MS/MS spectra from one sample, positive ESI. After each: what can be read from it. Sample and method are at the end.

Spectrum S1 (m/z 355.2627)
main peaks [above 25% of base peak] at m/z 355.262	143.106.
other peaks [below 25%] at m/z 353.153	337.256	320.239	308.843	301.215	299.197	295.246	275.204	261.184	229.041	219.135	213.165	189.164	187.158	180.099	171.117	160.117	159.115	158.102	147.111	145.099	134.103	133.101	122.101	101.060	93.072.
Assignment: The ion is C24H35O2+. This scan alone may not settle the call. Eluted at 246 s.

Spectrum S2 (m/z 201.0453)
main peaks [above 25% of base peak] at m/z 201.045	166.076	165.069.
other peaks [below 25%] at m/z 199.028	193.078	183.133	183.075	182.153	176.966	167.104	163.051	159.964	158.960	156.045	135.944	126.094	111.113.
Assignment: Ion C13H10Cl+, likely [M+H]+ of C13H9Cl; structure open. This scan alone may not settle the call. (p = 0.75). Eluted at 246 s.
Chance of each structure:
- 4-Chlorobenzhydrol, OC(c1ccccc1)c1ccc(Cl)cc1 as [M+H-H2O]+ (0.12)
- CC#CC#CC#CC#CC=CCCCl as [M+H]+ (in silico) (0.07)
- (2-chlorophenyl)(phenyl)methanol, OC(c1ccccc1)c1ccccc1Cl as [M+H-H2O]+ (0.04)
- not listed (0.77)
Peak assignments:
- 165.069 C13H9+ (loss of HCl)
- 166.076 C13H10+•
- 201.045 C13H10Cl+ (precursor)

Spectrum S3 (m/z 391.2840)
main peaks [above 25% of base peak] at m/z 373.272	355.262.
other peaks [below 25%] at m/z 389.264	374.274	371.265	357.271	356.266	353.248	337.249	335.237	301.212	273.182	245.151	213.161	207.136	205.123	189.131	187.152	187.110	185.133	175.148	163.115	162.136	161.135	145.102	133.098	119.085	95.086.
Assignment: The ion is C24H39O4+. Class: Steroids and steroid derivatives. This scan alone may not settle the call. (p = 0.98). Eluted at 245 s.
Chance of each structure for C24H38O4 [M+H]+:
- 7alpha-hydroxy-3-oxo-5beta-cholan-24-oate, CC(CCC(=O)O)C1CCC2C3C(O)CC4CC(=O)CCC4(C)C3CCC12C (0.06)
- 3beta-Hydroxy-11-oxo-5beta-cholan-24-oic Acid, CC(CCC(=O)O)C1CCC2C3CCC4CC(O)CCC4(C)C3C(=O)CC12C (0.04)
- 3a,7k-chenodeoxy-cholic-acid, CC(CCC(=O)O)C1CCC2C3C(=O)CC4CC(O)CCC4(C)C3CCC12C (0.03)
- not listed (0.87)
Peak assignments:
- 95.086 C7H11+
- 119.085 C9H11+
- 175.148 C13H19+
- 187.110 C13H15O+
- 207.136 C13H19O2+ (loss of C11H20O2)
- 337.249 C24H33O+ (loss of 3 H2O)
- 355.262 C24H35O2+ (loss of 2 H2O)
- 373.272 C24H37O3+ (loss of H2O)

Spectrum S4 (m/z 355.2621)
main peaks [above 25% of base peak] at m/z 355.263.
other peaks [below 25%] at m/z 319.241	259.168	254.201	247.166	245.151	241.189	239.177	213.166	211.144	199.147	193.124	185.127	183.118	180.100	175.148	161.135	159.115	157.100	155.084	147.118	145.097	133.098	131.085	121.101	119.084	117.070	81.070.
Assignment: The ion is C24H35O2+. Eluted at 244 s.

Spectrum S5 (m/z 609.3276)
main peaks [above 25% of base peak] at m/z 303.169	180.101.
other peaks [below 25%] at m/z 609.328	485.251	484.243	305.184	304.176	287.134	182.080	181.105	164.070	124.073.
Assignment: Ion C33H45N4O7+, likely [M+H]+ of C33H44N4O7; structure open. Class: Tetrapyrroles and derivatives. (p = 0.84). Eluted at 241 s.
Chance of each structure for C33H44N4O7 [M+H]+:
- CCC1=C(C)C(Cc2[nH]c(Cc3[nH]c(CC4NC(=O)C(C)=C4CCO)c(C)c3CCC(=O)O)c(CCC(=O)O)c2C)NC1=O (0.30)
- CC=C1C(=O)NC(Cc2[nH]c(Cc3[nH]c(=CC4NC(=O)C(C)C4CC)c(=CO)c3CCC(=O)O)c(CCC(=O)O)c2C)C1C (0.04)
- CCC1C(=O)NC(Cc2[nH]c(Cc3[nH]c(C=C4NC(=O)C(C)C4CC)c(C)c3CCC(=O)O)c(CCC(=O)O)c2C)C1=CO (0.04)
- not listed (0.62)
Peak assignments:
- 164.070 C9H10NO2+
- 180.101 C10H14NO2+
- 182.080 C9H12NO3+
- 287.134 C11H19N4O5+
- 303.169 C17H23N2O3+
- 304.176 C14H26NO6+
- 305.184 C17H25N2O3+
- 485.251 C28H37O7+ (loss of C5H8N4)
- 609.328 C33H45N4O7+ (precursor)

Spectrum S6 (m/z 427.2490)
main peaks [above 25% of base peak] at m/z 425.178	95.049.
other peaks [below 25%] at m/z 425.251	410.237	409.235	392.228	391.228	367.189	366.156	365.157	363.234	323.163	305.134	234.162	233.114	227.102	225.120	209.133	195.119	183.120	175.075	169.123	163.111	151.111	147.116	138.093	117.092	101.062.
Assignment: Tentative composition C26H35O5+. This scan alone may not settle the call. Eluted at 247 s.

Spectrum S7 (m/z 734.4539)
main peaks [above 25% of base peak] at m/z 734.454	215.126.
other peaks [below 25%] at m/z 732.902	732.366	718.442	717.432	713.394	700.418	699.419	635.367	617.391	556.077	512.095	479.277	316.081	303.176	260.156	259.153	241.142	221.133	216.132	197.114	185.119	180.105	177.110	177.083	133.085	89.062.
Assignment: Ion C33H68NO16+, likely [M+NH4]+ of C33H64O16; structure open. This scan alone may not settle the call. (p = 0.79). Eluted at 241 s.
Peak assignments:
- 133.085 C6H13O3+
- 177.110 C8H17O4+
- 215.126 C11H19O4+
- 241.142 C13H21O4+
- 259.153 C13H23O5+
- 316.081 C16H14NO6+
- 734.454 C33H68NO16+ (precursor)

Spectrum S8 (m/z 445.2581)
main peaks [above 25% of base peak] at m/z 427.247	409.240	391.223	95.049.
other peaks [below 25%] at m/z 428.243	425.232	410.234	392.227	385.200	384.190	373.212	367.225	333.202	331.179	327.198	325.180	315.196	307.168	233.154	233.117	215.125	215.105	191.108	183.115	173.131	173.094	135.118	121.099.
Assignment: Tentative composition C26H37O6+. (p = 0.69). Eluted at 247 s.
Peak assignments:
- 95.049 C6H7O+
- 173.131 C13H17+
- 183.115 C14H15+
- 215.105 C14H15O2+
- 233.117 C14H17O3+
- 233.154 C15H21O2+
- 315.196 C20H27O3+ (loss of C6H10O3)
- 325.180 C21H25O3+ (loss of C5H12O3)
- 367.225 C24H31O3+ (loss of C2H6O3)
- 385.200 C23H29O5+ (loss of C3H8O)
- 391.223 C26H31O3+ (loss of 3 H2O)
- 427.247 C26H35O5+ (loss of H2O)

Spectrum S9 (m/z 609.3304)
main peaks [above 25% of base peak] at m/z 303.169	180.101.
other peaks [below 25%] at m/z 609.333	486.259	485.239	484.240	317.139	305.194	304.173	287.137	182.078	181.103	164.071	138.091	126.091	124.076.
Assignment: Ion C33H45N4O7+, likely [M+H]+ of C33H44N4O7; structure open. Class: Tetrapyrroles and derivatives. (p = 0.84). Eluted at 242 s.
Chance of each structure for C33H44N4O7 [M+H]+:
- CCC1=C(C)C(Cc2[nH]c(Cc3[nH]c(CC4NC(=O)C(C)=C4CCO)c(C)c3CCC(=O)O)c(CCC(=O)O)c2C)NC1=O (0.30)
- CC=C1C(=O)NC(Cc2[nH]c(Cc3[nH]c(=CC4NC(=O)C(C)C4CC)c(=CO)c3CCC(=O)O)c(CCC(=O)O)c2C)C1C (0.04)
- CCC1C(=O)NC(Cc2[nH]c(Cc3[nH]c(C=C4NC(=O)C(C)C4CC)c(C)c3CCC(=O)O)c(CCC(=O)O)c2C)C1=CO (0.04)
- not listed (0.62)
Peak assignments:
- 124.076 C7H10NO+
- 126.091 C7H12NO+
- 180.101 C10H14NO2+
- 303.169 C17H23N2O3+
- 484.240 C26H34N3O6+ (loss of C7H11NO)
- 609.333 C33H45N4O7+ (precursor)

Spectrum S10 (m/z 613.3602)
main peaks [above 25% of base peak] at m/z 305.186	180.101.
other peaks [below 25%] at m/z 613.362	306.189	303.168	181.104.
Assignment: Tentative composition C33H49N4O7+. Class: Tetrapyrroles and derivatives. (p = 0.70). Eluted at 245 s.
Peak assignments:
- 180.101 C10H14NO2+
- 303.168 C17H23N2O3+
- 305.186 C17H25N2O3+
- 613.362 C33H49N4O7+ (precursor)

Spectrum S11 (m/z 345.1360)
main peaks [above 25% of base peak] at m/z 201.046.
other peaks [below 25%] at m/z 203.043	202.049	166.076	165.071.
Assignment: [M+H]+ of C19H21ClN2O2, probably De(carboxymethoxy) cetirizine acetic acid, O=C(O)CN1CCN(C(c2ccccc2)c2ccc(Cl)cc2)CC1. Class: Benzene and substituted derivatives. (p = 0.77). Eluted at 245 s.
Chance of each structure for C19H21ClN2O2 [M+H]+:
- De(carboxymethoxy) cetirizine acetic acid, O=C(O)CN1CCN(C(c2ccccc2)c2ccc(Cl)cc2)CC1 (0.77)
- not listed (0.23)
Peak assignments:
- 166.076 C13H10+•
- 201.046 C13H10Cl+ (piece *C(c1ccccc1)c1ccc(Cl)cc1)

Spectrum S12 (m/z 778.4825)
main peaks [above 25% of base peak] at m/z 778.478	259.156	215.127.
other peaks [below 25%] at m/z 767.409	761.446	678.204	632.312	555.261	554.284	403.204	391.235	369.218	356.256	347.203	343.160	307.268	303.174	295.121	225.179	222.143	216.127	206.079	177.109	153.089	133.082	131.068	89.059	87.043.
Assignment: Tentative composition C35H72NO17+. This scan alone may not settle the call. (p = 0.87). Eluted at 243 s.
Peak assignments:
- 87.043 C4H7O2+
- 89.059 C4H9O2+
- 153.089 C9H13O2+
- 206.079 C11H12NO3+
- 215.127 C11H19O4+
- 259.156 C16H21NO2+•
- 303.174 C22H23O+
- 343.160 C13H27O10+
- 347.203 C17H31O7+
- 356.256 C23H34NO2+
- 369.218 C27H29O+
- 403.204 C30H27O+
- 761.446 C35H69O17+ (loss of NH3)
- 778.478 C35H72NO17+ (precursor)

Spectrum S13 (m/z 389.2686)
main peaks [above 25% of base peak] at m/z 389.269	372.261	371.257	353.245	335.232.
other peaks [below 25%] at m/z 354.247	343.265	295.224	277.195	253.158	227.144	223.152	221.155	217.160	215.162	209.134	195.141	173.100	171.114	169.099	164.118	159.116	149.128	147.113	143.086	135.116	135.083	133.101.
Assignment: The ion is C24H37O4+. Class: Steroids and steroid derivatives. This scan alone may not settle the call. (p = 0.97). Eluted at 247 s.
Chance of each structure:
- 7-Ketodeoxycholic acid, CC(CCC(=O)O)C1CCC2C3C(=O)CC4CC(O)CCC4(C)C3CC(O)C12C as [M+H-H2O]+ (0.23)
- 3,12-Diketocholanic acid, CC(CCC(=O)O)C1CCC2C3CCC4CC(=O)CCC4(C)C3CC(=O)C12C as [M+H]+ (0.18)
- not listed (0.59)
Peak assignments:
- 133.101 C10H13+
- 135.116 C10H15+
- 159.116 C12H15+
- 277.195 C21H25+ (loss of C3H12O4)
- 295.224 C18H31O3+ (loss of C6H6O)
- 353.245 C24H33O2+ (loss of 2 H2O)
- 371.257 C24H35O3+ (loss of H2O)
- 389.269 C24H37O4+ (precursor)

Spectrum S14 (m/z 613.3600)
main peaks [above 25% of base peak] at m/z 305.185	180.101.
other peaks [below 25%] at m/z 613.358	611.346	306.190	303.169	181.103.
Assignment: Ion C33H49N4O7+, likely [M+H]+ of C33H48N4O7; structure open. Class: Tetrapyrroles and derivatives. (p = 0.70). Eluted at 244 s.
Peak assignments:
- 180.101 C10H14NO2+
- 303.169 C17H23N2O3+
- 305.185 C17H25N2O3+
- 613.358 C33H49N4O7+ (precursor)

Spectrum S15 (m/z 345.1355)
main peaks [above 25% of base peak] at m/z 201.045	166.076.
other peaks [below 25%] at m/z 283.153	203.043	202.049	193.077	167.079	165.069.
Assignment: [M+H]+ of C19H21ClN2O2, probably De(carboxymethoxy) cetirizine acetic acid, O=C(O)CN1CCN(C(c2ccccc2)c2ccc(Cl)cc2)CC1. Class: Benzene and substituted derivatives. (p = 0.78). Eluted at 246 s.
Chance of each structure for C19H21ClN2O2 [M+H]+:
- De(carboxymethoxy) cetirizine acetic acid, O=C(O)CN1CCN(C(c2ccccc2)c2ccc(Cl)cc2)CC1 (0.78)
- not listed (0.22)
Peak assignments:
- 165.069 C13H9+ (loss of C6H13ClN2O2)
- 166.076 C13H10+•
- 201.045 C13H10Cl+ (piece *C(c1ccccc1)c1ccc(Cl)cc1)

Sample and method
Sample origin: Homo sapiens
Instrument: maXis impact HD
Method: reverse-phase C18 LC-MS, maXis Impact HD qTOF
Extract: 90% ethanol-water
Material: stool (fecal swab)
Study: American Gut Phase 1 - Metabolomics
MassIVE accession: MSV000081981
